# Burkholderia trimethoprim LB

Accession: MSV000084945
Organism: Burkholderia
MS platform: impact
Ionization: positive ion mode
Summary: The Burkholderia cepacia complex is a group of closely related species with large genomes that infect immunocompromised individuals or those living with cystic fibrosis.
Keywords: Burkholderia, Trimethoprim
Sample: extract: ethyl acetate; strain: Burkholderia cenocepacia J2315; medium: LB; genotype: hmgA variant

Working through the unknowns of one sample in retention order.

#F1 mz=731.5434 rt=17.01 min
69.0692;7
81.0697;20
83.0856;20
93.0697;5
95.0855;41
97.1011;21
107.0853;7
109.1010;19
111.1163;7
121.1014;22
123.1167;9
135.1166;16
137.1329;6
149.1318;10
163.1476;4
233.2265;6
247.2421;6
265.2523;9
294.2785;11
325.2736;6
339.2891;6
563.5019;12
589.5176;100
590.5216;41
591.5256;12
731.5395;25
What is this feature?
Fragments with one fitting formula: 149.1318 C11H17+, 135.1166 C10H15+, 123.1167 C9H15+, 121.1014 C9H13+, 111.1163 C8H15+, 109.1010 C8H13+, 107.0853 C8H11+, 97.1011 C7H13+, 95.0855 C7H11+, 93.0697 C7H9+, 83.0856 C6H11+, 81.0697 C6H9+, 69.0692 C5H9+. Ranked ion formulas (unconfirmed): C39H75N2O10+ (93% of fragment height). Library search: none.

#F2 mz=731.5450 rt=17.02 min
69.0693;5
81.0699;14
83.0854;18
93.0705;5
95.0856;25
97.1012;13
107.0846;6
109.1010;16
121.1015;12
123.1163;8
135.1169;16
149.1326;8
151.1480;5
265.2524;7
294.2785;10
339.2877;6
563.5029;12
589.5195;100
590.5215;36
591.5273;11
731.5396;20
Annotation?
Fragments with one fitting formula: 151.1480 C11H19+, 149.1326 C11H17+, 135.1169 C10H15+, 123.1163 C9H15+, 121.1015 C9H13+, 109.1010 C8H13+, 97.1012 C7H13+, 95.0856 C7H11+, 83.0854 C6H11+, 81.0699 C6H9+. No confident formula. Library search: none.

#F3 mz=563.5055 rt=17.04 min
79.0537;6 <C6H7+>
81.0696;12 <C6H9+>
83.0855;6 <C6H11+>
85.1010;5 <C6H13+>
95.0855;20 <C7H11+>
97.1009;7 <C7H13+>
109.1003;9 <C8H13+>
121.1013;6 <C9H13+>
563.5021;100 <precursor>
What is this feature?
C36H67O4+; most likely C36H68O5 as [M+H-H2O]+. No structure assigned. Likely class: Glycerolipids.

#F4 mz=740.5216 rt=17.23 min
71.0855;2 <C5H11+>
81.0700;3 <C6H9+>
83.0853;4 <C6H11+>
85.1018;2 <C6H13+>
95.0857;7 <C7H11+>
97.1008;3 <C7H13+>
109.1014;3 <C8H13+>
111.1174;2 <C8H15+>
120.9661;41
121.1016;3 <C9H13+>
123.1175;3 <C9H15+>
135.1164;3 <C10H15+>
149.1329;2 <C11H17+>
178.0238;10 <C3H10NNaO4P+>
233.2280;2
239.2375;4 <C16H31O+>
251.2377;3
427.2241;4
433.2334;3
563.5044;28 <C36H67O4+>
564.5085;12
585.4882;12 <C38H65O4+>
586.4919;5
683.4651;5
740.5203;100 <precursor>
What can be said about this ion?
Ion formula C39H76NNaO8P+; adduct and structure open. Likely class: Glycerophospholipids.

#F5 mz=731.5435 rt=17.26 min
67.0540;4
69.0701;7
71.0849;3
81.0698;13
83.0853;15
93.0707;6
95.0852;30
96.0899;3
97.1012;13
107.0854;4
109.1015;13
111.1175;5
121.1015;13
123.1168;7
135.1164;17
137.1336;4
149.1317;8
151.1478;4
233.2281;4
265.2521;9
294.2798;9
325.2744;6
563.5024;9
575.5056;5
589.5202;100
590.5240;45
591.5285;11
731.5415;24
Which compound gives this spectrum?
Fragments with one fitting formula: 149.1317 C11H17+, 135.1164 C10H15+, 123.1168 C9H15+, 121.1015 C9H13+, 109.1015 C8H13+, 97.1012 C7H13+, 95.0852 C7H11+, 83.0853 C6H11+, 81.0698 C6H9+, 69.0701 C5H9+. Ranked ion formulas (unconfirmed): C39H75N2O10+ (91% of fragment height). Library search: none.

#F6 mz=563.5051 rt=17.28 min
67.0542;4 <C5H7+>
71.0855;5 <C5H11+>
79.0540;3 <C6H7+>
81.0698;10 <C6H9+>
83.0856;8 <C6H11+>
85.1011;6 <C6H13+>
93.0703;6 <C7H9+>
95.0856;21 <C7H11+>
97.1006;5 <C7H13+>
109.1008;9 <C8H13+>
121.1006;4 <C9H13+>
135.1178;4
563.5035;100 <precursor>
Annotation?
Best ion formula, uncertain: C36H67O4+.

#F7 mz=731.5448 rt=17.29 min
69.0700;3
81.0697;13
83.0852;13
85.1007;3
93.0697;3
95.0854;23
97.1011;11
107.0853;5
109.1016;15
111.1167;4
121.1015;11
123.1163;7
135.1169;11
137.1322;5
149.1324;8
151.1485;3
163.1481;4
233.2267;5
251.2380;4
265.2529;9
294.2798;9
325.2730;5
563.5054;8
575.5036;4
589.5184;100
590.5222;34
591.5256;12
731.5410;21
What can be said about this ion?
Best ion formula, uncertain: C40H77NO8P+. The selected precursor is its M+1 isotope peak.

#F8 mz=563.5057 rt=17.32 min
81.0698;13 <C6H9+>
83.0850;7 <C6H11+>
85.1004;6 <C6H13+>
93.0699;4 <C7H9+>
95.0855;22 <C7H11+>
97.1016;5 <C7H13+>
107.0852;5 <C8H11+>
109.1011;11 <C8H13+>
121.1015;5 <C9H13+>
123.1161;6 <C9H15+>
135.1164;5 <C10H15+>
563.5027;100 <precursor>
What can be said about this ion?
Best ion formula, uncertain: C36H67O4+.
